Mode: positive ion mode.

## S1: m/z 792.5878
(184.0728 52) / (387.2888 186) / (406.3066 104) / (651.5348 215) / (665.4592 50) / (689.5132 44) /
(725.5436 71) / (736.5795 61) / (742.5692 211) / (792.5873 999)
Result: A weak lead: PC O-38:6, C46H82NO7P, [M+H]+. This scan alone may not settle the call. Retention time: 7.5 min.
Assigned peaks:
  184.0728 C5H15NO4P+
  387.2888 C25H39O3+
  406.3066 C21H45NO4P+
  689.5132 C41H72NO5P+•
  736.5795 C44H81O6P+•
  792.5873 precursor

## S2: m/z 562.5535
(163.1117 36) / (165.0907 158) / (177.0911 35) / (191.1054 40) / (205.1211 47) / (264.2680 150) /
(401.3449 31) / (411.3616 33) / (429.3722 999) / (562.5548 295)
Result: Ion formula probably C37H72NO2+. This scan alone may not settle the call. Much of the strong signal is not assigned to this ion. Retention time: 7.6 min.

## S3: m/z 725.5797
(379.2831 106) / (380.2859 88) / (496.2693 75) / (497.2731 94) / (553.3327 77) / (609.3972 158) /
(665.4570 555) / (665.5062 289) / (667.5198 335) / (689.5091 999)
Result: Ion formula probably C45H77N2O5+. Another ion of the same compound would help confirm this. Retention time: 7.5 min.

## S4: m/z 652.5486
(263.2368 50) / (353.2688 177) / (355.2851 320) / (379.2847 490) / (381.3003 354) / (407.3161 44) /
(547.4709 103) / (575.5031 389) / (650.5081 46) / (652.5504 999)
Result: Ion formula probably C39H74NO6+. Retention time: 7.9 min.
Assigned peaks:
  263.2368 C18H31O+
  353.2688 C21H37O4+
  355.2851 C21H39O4+
  379.2847 C23H39O4+
  381.3003 C23H41O4+
  407.3161 C25H43O4+
  547.4709 C35H63O4+
  575.5031 C37H67O4+
  652.5504 precursor

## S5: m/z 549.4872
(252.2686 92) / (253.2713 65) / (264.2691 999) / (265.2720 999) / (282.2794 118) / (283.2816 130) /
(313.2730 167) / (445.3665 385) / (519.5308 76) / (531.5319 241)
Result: Ion formula probably C35H65O4+. Another ion of the same compound would help confirm this. Retention time: 7.4 min.

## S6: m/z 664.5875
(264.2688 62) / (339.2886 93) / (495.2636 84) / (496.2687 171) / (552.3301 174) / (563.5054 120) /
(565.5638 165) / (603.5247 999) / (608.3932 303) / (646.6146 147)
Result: Ion formula probably C41H78NO5+. Retention time: 7.7 min.
Assigned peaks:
  264.2688 C18H34N+
  339.2886 C21H39O3+
  563.5054 C36H67O4+
  603.5247 C38H69NO4+•

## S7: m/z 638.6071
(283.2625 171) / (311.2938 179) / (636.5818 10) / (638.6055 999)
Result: Ion formula probably C40H80NO4+. Retention time: 7.5 min.
Assigned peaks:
  283.2625 C18H35O2+
  311.2938 C20H39O2+
  638.6055 precursor

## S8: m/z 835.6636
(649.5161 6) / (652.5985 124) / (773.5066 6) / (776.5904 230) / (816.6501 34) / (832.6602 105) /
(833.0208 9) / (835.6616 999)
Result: Probably SM 42:2;O2, C47H93N2O6P, as [M+Na]+. Retention time: 7.9 min.
Assigned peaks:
  776.5904 C44H84NNaO6P+
  835.6616 precursor

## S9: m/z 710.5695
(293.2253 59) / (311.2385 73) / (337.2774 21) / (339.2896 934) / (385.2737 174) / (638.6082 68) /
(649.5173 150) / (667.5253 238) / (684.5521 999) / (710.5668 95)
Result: Composition C45H76NO5+; not identified further. Likely class: Glycerolipids. Retention time: 7.5 min.
Assigned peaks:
  293.2253 C22H29+
  311.2385 C22H31O+
  339.2896 C21H39O3+
  385.2737 C25H37O3+
  649.5173 C43H69O4+
  710.5668 precursor

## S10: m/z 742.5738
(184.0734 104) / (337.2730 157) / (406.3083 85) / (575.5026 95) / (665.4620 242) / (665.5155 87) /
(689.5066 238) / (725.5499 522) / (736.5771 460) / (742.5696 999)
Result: Precursor loses NH3 to 725.5499. Retention time: 7.5 min.

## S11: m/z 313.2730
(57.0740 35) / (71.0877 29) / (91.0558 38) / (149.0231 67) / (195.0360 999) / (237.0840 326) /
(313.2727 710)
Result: Ion formula probably C19H37O3+. This scan alone may not settle the call. Much of the strong signal is not assigned to this ion. Retention time: 7.4 min.

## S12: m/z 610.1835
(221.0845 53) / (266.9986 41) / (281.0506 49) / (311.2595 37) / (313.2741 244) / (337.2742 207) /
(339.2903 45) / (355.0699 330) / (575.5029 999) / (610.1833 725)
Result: Reads as siloxane background ion. Retention time: 7.5 min.

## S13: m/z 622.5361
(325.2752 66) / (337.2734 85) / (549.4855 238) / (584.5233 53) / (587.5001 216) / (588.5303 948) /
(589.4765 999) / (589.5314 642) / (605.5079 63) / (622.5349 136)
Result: Composition C38H72NO5+; not identified further. This scan alone may not settle the call. Much of the strong signal is not assigned to this ion. Retention time: 7.4 min.

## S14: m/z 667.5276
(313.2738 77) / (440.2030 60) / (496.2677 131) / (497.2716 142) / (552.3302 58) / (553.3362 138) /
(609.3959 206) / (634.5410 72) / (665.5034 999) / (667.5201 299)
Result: Ion formula probably C43H71O5+. This scan alone may not settle the call. Much of the strong signal is not assigned to this ion. Retention time: 7.5 min.

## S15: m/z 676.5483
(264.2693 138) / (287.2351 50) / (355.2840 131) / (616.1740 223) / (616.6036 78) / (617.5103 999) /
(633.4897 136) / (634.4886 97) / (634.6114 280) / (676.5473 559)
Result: Ion formula probably C41H74NO6+. Retention time: 8.0 min.

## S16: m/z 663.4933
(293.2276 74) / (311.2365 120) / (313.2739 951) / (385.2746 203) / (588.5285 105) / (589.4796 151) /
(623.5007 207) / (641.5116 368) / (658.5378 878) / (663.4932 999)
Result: Ion formula probably C41H68NaO5+. Retention time: 7.5 min.

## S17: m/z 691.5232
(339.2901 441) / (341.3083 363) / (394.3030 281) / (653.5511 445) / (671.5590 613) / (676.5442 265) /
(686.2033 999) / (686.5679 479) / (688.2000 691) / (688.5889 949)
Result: Ion formula probably C43H72NaO5+. Another ion of the same compound would help confirm this. Much of the strong signal is not assigned to this ion. Retention time: 8.0 min.

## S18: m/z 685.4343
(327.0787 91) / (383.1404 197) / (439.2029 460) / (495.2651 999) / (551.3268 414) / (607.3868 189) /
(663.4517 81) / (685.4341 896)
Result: [M+Na]+ of C42H63O4P; best candidate, uncertain: Tris(2,4-di-tert-butylphenyl)phosphate, CC(C)(C)c1ccc(OP(=O)(Oc2ccc(C(C)(C)C)cc2C(C)(C)C)Oc2ccc(C(C)(C)C)cc2C(C)(C)C)c(C(C)(C)C)c1. Likely class: Organic phosphoric acids and derivatives. Retention time: 7.6 min.
Assigned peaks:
  607.3868 C36H57NaO4P+
  685.4341 precursor
Structure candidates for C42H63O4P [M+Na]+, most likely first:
  Tris(2,4-di-tert-butylphenyl)phosphate, CC(C)(C)c1ccc(OP(=O)(Oc2ccc(C(C)(C)C)cc2C(C)(C)C)Oc2ccc(C(C)(C)C)cc2C(C)(C)C)c(C(C)(C)C)c1, p=62%
  tris(3,5-ditert-butylphenyl) phosphate, CC(C)(C)c1cc(OP(=O)(Oc2cc(C(C)(C)C)cc(C(C)(C)C)c2)Oc2cc(C(C)(C)C)cc(C(C)(C)C)c2)cc(C(C)(C)C)c1, p=5%
  none of these, p=33%

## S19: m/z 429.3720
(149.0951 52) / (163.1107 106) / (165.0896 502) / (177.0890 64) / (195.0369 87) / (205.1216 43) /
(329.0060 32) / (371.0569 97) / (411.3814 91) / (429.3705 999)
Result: Composition C29H49O2+; not identified further. Retention time: 7.9 min.

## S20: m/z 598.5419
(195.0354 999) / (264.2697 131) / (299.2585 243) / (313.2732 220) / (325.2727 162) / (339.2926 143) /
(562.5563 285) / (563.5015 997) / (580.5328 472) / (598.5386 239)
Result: Composition C36H72NO5+; not identified further. Retention time: 7.7 min.
Assigned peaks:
  264.2697 C18H34N+
  299.2585 C18H35O3+
  313.2732 C19H37O3+
  325.2727 C20H37O3+
  563.5015 C36H67O4+
  580.5328 C36H70NO4+
  598.5386 precursor

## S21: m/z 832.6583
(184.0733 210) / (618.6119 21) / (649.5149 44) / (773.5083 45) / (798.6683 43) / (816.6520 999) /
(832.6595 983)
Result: Composition C48H91NNaO8+; not identified further. Another ion of the same compound would help confirm this. Retention time: 7.9 min.

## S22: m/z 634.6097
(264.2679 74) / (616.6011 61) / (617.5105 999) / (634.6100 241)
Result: Ion formula probably C41H80NO3+. Much of the strong signal is not assigned to this ion. Retention time: 8.0 min.

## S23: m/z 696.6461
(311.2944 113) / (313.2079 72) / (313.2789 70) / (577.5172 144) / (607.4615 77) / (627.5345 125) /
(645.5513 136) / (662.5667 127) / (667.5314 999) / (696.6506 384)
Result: Reads as inorganic or metal-containing ion. Retention time: 7.9 min.

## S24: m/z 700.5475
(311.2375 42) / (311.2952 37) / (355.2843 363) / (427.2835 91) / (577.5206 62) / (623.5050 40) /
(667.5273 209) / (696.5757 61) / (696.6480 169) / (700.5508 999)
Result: Ion formula probably C43H74NO6+. Retention time: 7.9 min.
Assigned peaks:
  311.2375 C22H31O+
  311.2952 C20H39O2+
  355.2843 C21H39O4+
  427.2835 C27H39O4+
  577.5206 C37H69O4+
  623.5050 C41H67O4+
  700.5508 precursor

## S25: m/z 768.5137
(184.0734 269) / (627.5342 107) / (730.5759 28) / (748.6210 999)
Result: Ion formula probably C42H75NO9P+. Much of the strong signal is not assigned to this ion. Retention time: 7.7 min.

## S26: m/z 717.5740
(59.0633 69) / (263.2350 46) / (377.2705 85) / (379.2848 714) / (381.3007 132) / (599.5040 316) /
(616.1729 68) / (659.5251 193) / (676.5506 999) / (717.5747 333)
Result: Ion formula probably C43H77N2O6+. Another ion of the same compound would help confirm this. Retention time: 7.7 min.
Assigned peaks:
  377.2705 C23H37O4+
  379.2848 C23H39O4+
  381.3007 C23H41O4+
  599.5040 C39H67O4+
  659.5251 C41H71O6+
  676.5506 C41H74NO6+
  717.5747 precursor

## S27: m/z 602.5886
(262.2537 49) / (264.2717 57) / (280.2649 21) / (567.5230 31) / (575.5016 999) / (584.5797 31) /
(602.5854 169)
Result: Ion formula probably C40H76NO2+. This scan alone may not settle the call. Much of the strong signal is not assigned to this ion. Retention time: 8.0 min.

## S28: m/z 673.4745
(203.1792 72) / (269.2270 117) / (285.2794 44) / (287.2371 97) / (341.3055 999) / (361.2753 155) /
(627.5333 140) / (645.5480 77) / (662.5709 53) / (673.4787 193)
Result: Tentative formulas, best first: C37H70O8P+ (77% of fragment height). Retention time: 8.0 min.

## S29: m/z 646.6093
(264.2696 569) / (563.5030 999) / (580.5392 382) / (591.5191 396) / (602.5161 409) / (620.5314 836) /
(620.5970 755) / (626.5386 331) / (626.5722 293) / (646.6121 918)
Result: Ion formula probably C42H80NO3+. This scan alone may not settle the call. Much of the strong signal is not assigned to this ion. Retention time: 7.7 min.

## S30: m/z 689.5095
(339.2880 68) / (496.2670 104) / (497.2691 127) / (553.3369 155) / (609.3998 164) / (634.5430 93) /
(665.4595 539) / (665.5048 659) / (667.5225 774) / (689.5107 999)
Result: Ion formula probably C43H70NaO5+. Another ion of the same compound would help confirm this. Much of the strong signal is not assigned to this ion. Retention time: 7.5 min.

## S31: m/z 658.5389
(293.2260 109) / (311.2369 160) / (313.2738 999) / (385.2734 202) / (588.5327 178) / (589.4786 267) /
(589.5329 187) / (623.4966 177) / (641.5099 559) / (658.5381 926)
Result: Ion formula probably C41H72NO5+. Retention time: 7.5 min.
Assigned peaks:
  293.2260 C22H29+
  311.2369 C22H31O+
  313.2738 C19H37O3+
  385.2734 C25H37O3+
  588.5327 C38H70NO3+
  658.5381 precursor

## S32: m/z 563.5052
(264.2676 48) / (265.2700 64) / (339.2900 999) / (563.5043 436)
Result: Tentative formulas, best first: C36H67O4+ (64% of fragment height). Retention time: 7.7 min.

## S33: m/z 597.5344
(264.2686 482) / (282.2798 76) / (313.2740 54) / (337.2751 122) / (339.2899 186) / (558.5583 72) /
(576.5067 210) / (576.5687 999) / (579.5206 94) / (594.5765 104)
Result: Composition C37H71O5+; not identified further. What was isolated is the M+2 isotope of that ion. Retention time: 8.0 min.

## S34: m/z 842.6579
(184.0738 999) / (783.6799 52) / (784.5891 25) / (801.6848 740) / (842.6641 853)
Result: C48H93NO8P+; most likely C48H92NO8P as [M+H]+. No structure assigned. Likely class: Glycerophospholipids. Retention time: 8.0 min.
Assigned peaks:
  184.0738 C5H15NO4P+
  842.6641 precursor

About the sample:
Organism or sample type: Rattus norvegicus
Preparation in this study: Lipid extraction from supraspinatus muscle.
Health: rotator cuff tear
Time: 60 days after surgery
Setting: right shoulder
Material: supraspinatus muscle
Title: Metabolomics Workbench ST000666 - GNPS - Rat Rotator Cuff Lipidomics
Keywords: Metabolomics Workbench, ST000666, MS analysis
